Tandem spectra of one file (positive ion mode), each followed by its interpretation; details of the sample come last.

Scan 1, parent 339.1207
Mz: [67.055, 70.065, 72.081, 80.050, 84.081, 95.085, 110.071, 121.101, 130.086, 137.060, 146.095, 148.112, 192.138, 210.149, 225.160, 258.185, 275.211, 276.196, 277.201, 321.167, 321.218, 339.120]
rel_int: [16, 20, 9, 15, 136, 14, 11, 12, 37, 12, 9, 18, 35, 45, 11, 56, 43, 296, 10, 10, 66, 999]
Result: Small ions: 130.086 C6H12NO2+, 84.081 C5H10N+, 70.065 C4H8N+. Possible markers: 84.081 (lysine or pipecolate immonium). Retention time: 196 s.

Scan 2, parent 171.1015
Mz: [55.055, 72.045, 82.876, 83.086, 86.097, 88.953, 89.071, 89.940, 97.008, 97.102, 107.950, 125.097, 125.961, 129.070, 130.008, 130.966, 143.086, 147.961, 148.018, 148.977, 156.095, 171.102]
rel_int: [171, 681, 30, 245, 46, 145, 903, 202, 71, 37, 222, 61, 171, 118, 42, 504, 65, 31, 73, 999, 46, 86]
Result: Fragment formulas: 125.097 C8H13O+, 83.086 C6H11+, 55.055 C4H7+. Composition C9H15O3+; not identified further. Some main peaks are unassigned, so the spectrum may be mixed. Retention time: 196 s.

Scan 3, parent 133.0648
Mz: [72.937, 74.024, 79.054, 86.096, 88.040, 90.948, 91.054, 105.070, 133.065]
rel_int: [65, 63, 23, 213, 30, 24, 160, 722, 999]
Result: Precursor loses CO to 105.070, C2H2O to 91.054. Small ions: 105.070 C8H9+, 91.054 C7H7+, 86.096 C5H12N+. Possible markers: 91.054 (benzyl or tropylium), 86.096 (leucine or isoleucine immonium). Retention time: 197 s.

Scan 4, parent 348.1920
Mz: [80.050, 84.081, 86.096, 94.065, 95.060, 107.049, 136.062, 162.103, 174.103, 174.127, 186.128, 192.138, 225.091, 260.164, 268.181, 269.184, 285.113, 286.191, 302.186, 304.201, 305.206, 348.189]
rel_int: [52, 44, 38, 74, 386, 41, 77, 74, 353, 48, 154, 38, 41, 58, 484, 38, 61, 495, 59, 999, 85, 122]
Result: Formula candidates: C18H26N3O4+ 0.52. The first would be C18H25N3O4 as [M+H]+. Under C18H26N3O4+: assigned ions: 304.201 C17H26N3O2+, 286.191 C17H24N3O+, 268.181 C17H22N3+. Retention time: 197 s.

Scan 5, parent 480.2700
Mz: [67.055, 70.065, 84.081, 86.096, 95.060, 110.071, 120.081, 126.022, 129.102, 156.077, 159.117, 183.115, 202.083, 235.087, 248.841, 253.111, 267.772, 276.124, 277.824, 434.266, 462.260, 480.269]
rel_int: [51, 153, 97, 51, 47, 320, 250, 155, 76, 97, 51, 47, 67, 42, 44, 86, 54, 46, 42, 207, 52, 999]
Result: Precursor loses H2O to 462.260, CH2O2 to 434.266. Main product ions: 434.266 C23H36N3O5+, 156.077 C6H10N3O2+, 120.081 C8H10N+, 110.071 C5H8N3+, 84.081 C5H10N+, 70.065 C4H8N+. Best ion formula, uncertain: C24H38N3O7+. Estimated probability 0.56. Retention time: 198 s.

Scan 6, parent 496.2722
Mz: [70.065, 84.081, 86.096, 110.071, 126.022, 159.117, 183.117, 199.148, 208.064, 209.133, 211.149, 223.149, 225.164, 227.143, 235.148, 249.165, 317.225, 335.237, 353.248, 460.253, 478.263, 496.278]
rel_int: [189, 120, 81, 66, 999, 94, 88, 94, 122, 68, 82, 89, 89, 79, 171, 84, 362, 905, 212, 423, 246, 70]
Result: Precursor loses H2O to 478.263. Fragment formulas: 478.263 C26H40NO5S+, 353.248 C24H33O2+, 335.237 C24H31O+, 317.225 C24H29+, 126.022 C2H8NO3S+, 70.065 C4H8N+. Tentatively 7-oxo-taurodeoxycholate, CC(CCC(=O)NCCS(=O)(=O)O)C1CCC2C3C(=O)CC4CC(O)CCC4(C)C3CC(O)C12C or a related isomer (C26H43NO7S, [M+H-H2O]+). Class: Steroids and steroid derivatives. Estimated probability 0.52. Retention time: 198 s.
Possible structures (probability): 7-oxo-taurodeoxycholate, CC(CCC(=O)NCCS(=O)(=O)O)C1CCC2C3C(=O)CC4CC(O)CCC4(C)C3CC(O)C12C as [M+H-H2O]+ 0.28 | CC(CCC(=O)NCCS(=O)(=O)O)C1CCC2C3=CCC4CC(O)CCC4(C)C3CC(=O)C21C as [M+H]+ (in silico) 0.09 | none of these 0.63

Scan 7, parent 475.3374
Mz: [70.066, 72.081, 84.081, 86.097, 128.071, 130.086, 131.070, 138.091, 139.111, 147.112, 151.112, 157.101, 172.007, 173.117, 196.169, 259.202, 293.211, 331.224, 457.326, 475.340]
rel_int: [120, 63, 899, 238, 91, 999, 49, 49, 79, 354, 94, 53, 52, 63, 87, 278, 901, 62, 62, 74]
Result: Small ions: 147.112 C6H15N2O2+, 130.086 C6H12NO2+, 84.081 C5H10N+. Possible markers: 84.081 (lysine or pipecolate immonium). Formula candidates: C25H43N6O3+ 0.13. Retention time: 198 s.

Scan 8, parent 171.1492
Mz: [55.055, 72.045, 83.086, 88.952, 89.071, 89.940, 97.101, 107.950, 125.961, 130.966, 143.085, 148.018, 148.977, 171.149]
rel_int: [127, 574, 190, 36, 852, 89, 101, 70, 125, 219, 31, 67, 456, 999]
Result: Fragments: 97.101 C7H13+, 89.071 C3H9N2O+, 83.086 C6H11+, 72.045 C3H6NO+, 55.055 C4H7+. [M+H]+ of C9H18N2O; best candidate, uncertain: 3-Cyclohexyl-1,1-dimethylurea, CN(C)C(=O)NC1CCCCC1. Estimated probability 0.59. Retention time: 199 s.
Possible structures for C9H18N2O [M+H]+ (probability): 3-Cyclohexyl-1,1-dimethylurea, CN(C)C(=O)NC1CCCCC1 0.59 | none of these 0.41

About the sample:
Organism or sample type: Mus musculus
MS platform: Q Exactive
Sample metadata: time: pre sleep deprivation; strain: C57BL/6N; latitude and longitude as deposited: 42.06 N, 87.67 W; extract: methanol-water (1:1); treatment: MV; sleep: ad libitum; method: C18 reverse phase, positive mode, Q Exactive; material: stool
Dataset: ONR Primary - Stool
MassIVE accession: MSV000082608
